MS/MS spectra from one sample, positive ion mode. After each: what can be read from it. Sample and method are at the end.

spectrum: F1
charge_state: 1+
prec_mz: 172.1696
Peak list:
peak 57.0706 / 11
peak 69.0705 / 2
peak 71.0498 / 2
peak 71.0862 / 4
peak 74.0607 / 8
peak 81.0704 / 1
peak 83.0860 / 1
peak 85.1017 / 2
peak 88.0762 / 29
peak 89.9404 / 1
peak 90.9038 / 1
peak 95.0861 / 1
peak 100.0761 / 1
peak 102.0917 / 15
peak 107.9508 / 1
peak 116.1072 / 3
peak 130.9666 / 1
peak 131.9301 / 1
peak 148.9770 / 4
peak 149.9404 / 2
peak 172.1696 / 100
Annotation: [M+H]+ of C10H21NO, probably Decanamide, CCCCCCCCCC(N)=O. Likely class: Fatty Acyls. Confidence 0.73. Elutes at 496 s.
Ranked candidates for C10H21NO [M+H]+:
Decanamide, CCCCCCCCCC(N)=O: 0.73
none of these: 0.27
Peaks:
172.1696: precursor
116.1072: C6H14NO+ from *CCCCCC(N)=O
102.0917: C5H12NO+ from *CCCCC(N)=O
100.0761: C5H10NO+ from *CCCCC(N)=O
88.0762: C4H10NO+ from *CCCC(N)=O
85.1017: C6H13+ from *CCCCCC
74.0607: C3H8NO+
71.0862: C5H11+ from *CCCCC
71.0498: C4H7O+
69.0705: C5H9+
57.0706: C4H9+ from *CCCC

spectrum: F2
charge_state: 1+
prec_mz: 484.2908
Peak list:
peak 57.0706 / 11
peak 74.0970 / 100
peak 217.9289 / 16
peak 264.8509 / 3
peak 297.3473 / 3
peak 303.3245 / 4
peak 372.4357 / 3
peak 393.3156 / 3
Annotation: Fragments with one fitting formula: 74.0970 C4H12N+. Ranked ion formulas (unconfirmed): C25H42NO8+ (score 0.11, explains 34%). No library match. Elutes at 487 s.

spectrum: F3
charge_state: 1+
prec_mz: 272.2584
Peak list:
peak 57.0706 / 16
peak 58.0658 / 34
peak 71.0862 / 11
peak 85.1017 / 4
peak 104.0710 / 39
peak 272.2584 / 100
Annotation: Likely 2-(Dodecyldimethylammonio)acetate, CCCCCCCCCCCC[N+](C)(C)CC(=O)[O-] or a close isomer (C16H33NO2, [M+H]+). Likely class: Carboxylic acids and derivatives. Confidence 0.82. Elutes at 486 s.
Ranked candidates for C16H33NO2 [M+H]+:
2-(Dodecyldimethylammonio)acetate, CCCCCCCCCCCC[N+](C)(C)CC(=O)[O-]: 0.82
none of these: 0.18
Peaks:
272.2584: precursor
104.0710: C4H10NO2+
85.1017: C6H13+
71.0862: C5H11+
58.0658: C3H8N+
57.0706: C4H9+

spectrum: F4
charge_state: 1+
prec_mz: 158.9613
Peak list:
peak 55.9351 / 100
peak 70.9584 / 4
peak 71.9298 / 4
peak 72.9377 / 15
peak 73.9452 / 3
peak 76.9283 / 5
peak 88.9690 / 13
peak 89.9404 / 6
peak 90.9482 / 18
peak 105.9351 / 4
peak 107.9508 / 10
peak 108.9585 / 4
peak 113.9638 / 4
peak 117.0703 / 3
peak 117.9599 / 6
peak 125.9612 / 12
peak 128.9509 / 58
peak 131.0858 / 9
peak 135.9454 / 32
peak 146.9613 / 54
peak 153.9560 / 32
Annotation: Likely inorganic or metal-containing ion. Confidence 0.80. Elutes at 480 s.

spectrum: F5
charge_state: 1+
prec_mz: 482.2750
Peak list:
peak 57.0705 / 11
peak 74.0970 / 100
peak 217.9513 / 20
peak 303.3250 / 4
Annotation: Fragments with one fitting formula: 74.0970 C4H12N+, 57.0705 C4H9+. Ranked ion formulas (unconfirmed): C25H40NO8+ (score 0.46, explains 50%). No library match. Elutes at 494 s.

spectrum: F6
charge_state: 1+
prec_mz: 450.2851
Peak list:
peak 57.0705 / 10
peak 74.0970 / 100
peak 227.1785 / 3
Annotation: Fragments with one fitting formula: 74.0970 C4H12N+. Ranked ion formulas (unconfirmed): C25H40NO6+ (score 0.43, explains 51%). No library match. Elutes at 483 s.

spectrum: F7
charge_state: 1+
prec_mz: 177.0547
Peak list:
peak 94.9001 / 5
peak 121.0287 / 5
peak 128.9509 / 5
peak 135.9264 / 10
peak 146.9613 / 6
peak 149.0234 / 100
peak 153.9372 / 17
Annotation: [M+H-H2O]+ of C10H10O4; best candidate, uncertain: Monoethyl phthalate, CCOC(=O)c1ccccc1C(=O)O. Confidence 0.65. Elutes at 496 s.
Ranked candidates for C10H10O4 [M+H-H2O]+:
Monoethyl phthalate, CCOC(=O)c1ccccc1C(=O)O: 0.65
none of these: 0.35
Peaks:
149.0234: C8H5O3+
121.0287: C7H5O2+

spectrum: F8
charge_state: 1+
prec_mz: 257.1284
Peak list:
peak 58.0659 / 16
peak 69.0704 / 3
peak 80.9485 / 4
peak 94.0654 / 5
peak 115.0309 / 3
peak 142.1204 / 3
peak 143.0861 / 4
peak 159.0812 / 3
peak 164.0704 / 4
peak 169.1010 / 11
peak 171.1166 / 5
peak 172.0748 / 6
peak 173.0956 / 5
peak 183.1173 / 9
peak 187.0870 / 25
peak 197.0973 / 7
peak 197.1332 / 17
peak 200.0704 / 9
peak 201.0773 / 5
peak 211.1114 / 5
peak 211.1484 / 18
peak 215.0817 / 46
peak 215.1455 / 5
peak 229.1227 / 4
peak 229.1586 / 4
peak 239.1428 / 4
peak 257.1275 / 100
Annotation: Neutral losses: C3H6 to 215.0817. Fragments with one fitting formula: 143.0861 C11H11+, 94.0654 C6H8N+, 69.0704 C5H9+. No confident formula. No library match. Elutes at 496 s.

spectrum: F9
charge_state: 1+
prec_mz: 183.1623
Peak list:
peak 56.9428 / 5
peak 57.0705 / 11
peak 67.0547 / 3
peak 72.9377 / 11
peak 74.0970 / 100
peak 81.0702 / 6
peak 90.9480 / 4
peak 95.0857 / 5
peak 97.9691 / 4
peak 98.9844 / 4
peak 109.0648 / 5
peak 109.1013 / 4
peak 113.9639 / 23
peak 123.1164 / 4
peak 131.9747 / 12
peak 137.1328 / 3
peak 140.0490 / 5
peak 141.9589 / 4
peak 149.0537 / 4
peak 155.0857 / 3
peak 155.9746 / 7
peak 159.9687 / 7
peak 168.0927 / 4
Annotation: Fragments with one fitting formula: 74.0970 C4H12N+. No confident formula. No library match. Elutes at 498 s.

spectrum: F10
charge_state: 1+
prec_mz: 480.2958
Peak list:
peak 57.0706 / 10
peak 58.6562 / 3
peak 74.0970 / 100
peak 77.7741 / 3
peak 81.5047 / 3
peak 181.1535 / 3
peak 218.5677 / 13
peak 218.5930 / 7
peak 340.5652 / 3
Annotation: Best ion formula, uncertain: C26H42NO7+. This ion alone may not settle the call. Confidence 0.90. Elutes at 512 s.
Peaks:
74.0970: C4H12N+
57.0706: C4H9+

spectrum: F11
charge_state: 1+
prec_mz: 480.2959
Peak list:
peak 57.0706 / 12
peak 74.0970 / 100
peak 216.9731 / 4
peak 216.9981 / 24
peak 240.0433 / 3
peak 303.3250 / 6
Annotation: Best ion formula, uncertain: C26H42NO7+. A better scan would help confirm this. Confidence 0.71. Elutes at 506 s.
Peaks:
74.0970: C4H12N+
57.0706: C4H9+

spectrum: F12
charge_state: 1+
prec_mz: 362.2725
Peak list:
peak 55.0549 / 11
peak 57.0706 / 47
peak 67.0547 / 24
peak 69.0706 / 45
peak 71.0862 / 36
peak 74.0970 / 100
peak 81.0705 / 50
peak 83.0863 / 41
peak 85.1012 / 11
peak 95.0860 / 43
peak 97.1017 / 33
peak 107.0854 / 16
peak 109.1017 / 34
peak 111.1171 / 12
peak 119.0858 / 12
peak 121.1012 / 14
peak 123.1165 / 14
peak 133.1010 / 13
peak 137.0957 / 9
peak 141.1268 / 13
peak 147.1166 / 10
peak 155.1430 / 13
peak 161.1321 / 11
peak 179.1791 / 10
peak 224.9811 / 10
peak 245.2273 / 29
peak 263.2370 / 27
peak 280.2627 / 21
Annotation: Fragments with one fitting formula: 121.1012 C9H13+, 119.0858 C9H11+, 111.1171 C8H15+, 109.1017 C8H13+, 107.0854 C8H11+, 97.1017 C7H13+, 95.0860 C7H11+, 85.1012 C6H13+, 83.0863 C6H11+, 81.0705 C6H9+, 74.0970 C4H12N+, 71.0862 C5H11+, 67.0547 C5H7+. No confident formula. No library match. Elutes at 497 s.

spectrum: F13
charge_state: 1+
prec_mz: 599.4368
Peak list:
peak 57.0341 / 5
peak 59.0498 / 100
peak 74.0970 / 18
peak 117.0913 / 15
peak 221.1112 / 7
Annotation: Likely PPG (10), CC(O)COC(C)COC(C)COC(C)COC(C)COC(C)COC(C)COC(C)COC(C)COC(C)CO or a close isomer (C30H62O11, [M+H]+). Confidence 0.84. Elutes at 492 s.
Ranked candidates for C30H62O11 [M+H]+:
PPG (10), CC(O)COC(C)COC(C)COC(C)COC(C)COC(C)COC(C)COC(C)COC(C)COC(C)CO: 0.45
CC(O)COC(C)COC(C)COC(C)COC(C)COCC(C)OCC(C)OCC(C)OCC(C)OCC(C)O: 0.11
none of these: 0.44
Peaks:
117.0913: C6H13O2+
59.0498: C3H7O+
57.0341: C3H5O+

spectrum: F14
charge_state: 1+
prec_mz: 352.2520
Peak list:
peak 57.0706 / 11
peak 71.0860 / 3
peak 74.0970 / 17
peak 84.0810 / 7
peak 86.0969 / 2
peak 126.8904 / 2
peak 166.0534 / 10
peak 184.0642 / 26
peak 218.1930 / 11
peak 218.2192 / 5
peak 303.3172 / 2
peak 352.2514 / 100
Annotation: Ion formula C17H38NO4S+; adduct and structure open. Confidence 0.99. Elutes at 489 s.
Ranked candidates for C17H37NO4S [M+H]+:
dodecyl-(2-hydroxy-3-sulfopropyl)-dimethylazanium, CCCCCCCCCCCC[N+](C)(C)CC(O)CS(=O)(=O)[O-]: 0.30
none of these: 0.70
Peaks:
352.2514: precursor
184.0642: C5H14NO4S+
166.0534: C5H12NO3S+
86.0969: C5H12N+
84.0810: C5H10N+
74.0970: C4H12N+
71.0860: C5H11+
57.0706: C4H9+

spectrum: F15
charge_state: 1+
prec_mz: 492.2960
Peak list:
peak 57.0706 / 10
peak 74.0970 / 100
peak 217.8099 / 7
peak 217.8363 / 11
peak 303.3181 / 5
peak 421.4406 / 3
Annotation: Fragments with one fitting formula: 74.0970 C4H12N+. Ranked ion formulas (unconfirmed): C27H42NO7+ (score 0.12, explains 35%). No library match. Elutes at 500 s.

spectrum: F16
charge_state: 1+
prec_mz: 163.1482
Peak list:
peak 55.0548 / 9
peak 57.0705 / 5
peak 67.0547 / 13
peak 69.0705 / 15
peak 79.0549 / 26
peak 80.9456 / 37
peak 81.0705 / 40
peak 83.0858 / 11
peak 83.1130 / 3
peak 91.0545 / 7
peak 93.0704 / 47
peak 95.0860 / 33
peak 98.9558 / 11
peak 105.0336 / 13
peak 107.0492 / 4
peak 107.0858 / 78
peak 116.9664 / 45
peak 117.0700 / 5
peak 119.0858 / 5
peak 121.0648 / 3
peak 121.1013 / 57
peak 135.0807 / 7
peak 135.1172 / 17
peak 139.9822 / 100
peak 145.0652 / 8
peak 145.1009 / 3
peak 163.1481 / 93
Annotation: Ion formula C12H19+; adduct and structure open. May be an in-source fragment. Confidence 0.96. Elutes at 507 s.
Peaks:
163.1481: precursor
135.1172: C10H15+
121.1013: C9H13+
119.0858: C9H11+
107.0858: C8H11+
95.0860: C7H11+
93.0704: C7H9+
91.0545: C7H7+
83.0858: C6H11+
81.0705: C6H9+
79.0549: C6H7+
69.0705: C5H9+
67.0547: C5H7+
57.0705: C4H9+
55.0548: C4H7+

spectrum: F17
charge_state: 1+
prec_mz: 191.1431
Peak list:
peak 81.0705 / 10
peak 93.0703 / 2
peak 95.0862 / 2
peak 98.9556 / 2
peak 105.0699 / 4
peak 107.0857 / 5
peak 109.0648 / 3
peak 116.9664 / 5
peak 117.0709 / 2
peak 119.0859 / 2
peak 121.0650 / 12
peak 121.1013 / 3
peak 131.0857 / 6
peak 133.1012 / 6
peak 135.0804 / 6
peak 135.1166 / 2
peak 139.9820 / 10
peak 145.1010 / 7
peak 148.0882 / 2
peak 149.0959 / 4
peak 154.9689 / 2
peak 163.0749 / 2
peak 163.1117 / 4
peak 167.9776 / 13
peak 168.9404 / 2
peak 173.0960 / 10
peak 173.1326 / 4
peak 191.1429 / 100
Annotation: Ion formula C13H19O+; adduct and structure open. Confidence 0.98. Elutes at 509 s.
Peaks:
191.1429: precursor
173.1326: C13H17+
163.1117: C11H15O+
149.0959: C10H13O+
148.0882: C10H12O+•
145.1010: C11H13+
135.1166: C10H15+
135.0804: C9H11O+
133.1012: C10H13+
131.0857: C10H11+
121.1013: C9H13+
121.0650: C8H9O+
119.0859: C9H11+
117.0709: C9H9+
109.0648: C7H9O+
107.0857: C8H11+
105.0699: C8H9+
95.0862: C7H11+
93.0703: C7H9+
81.0705: C6H9+

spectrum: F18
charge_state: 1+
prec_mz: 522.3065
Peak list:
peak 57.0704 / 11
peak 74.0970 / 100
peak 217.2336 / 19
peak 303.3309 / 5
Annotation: Ion formula C28H44NO8+; adduct and structure open. A better scan would help confirm this. Confidence 0.90. Elutes at 493 s.
Ranked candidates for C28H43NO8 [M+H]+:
CCC(C)NC(Cc1ccc(OC(=O)C(C)(C)C)c(OC(=O)C(C)(C)C)c1)(OC(=O)C(C)(C)C)C(=O)O: 0.15
CCC(C)NC(Cc1ccc(OC(=O)C(C)(C)C)c(OC(=O)C(C)(C)C)c1)(OC(=O)C(C)CC)C(=O)O: 0.04
CCC(C)NC(Cc1ccc(OC(=O)C(C)(C)C)c(OC(=O)C(C)(C)C)c1)(OC(=O)CC(C)C)C(=O)O: 0.03
none of these: 0.78
Peaks:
74.0970: C4H12N+
57.0704: C4H9+

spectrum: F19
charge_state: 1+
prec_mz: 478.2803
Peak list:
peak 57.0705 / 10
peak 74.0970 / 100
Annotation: Ranked ion formulas (unconfirmed): C26H40NO7+ (score 0.69, explains 65%). Assuming C26H40NO7+: fragment formulas: 74.0970 C4H12N+, 57.0705 C4H9+. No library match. Elutes at 488 s.

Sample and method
Source given for the study: environmental samples
MS platform: Q Exactive
Preparation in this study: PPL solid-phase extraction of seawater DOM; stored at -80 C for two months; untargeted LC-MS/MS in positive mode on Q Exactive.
Setting: CTD cast seawater
Method: LC-MS/MS positive mode, Q Exactive
Material: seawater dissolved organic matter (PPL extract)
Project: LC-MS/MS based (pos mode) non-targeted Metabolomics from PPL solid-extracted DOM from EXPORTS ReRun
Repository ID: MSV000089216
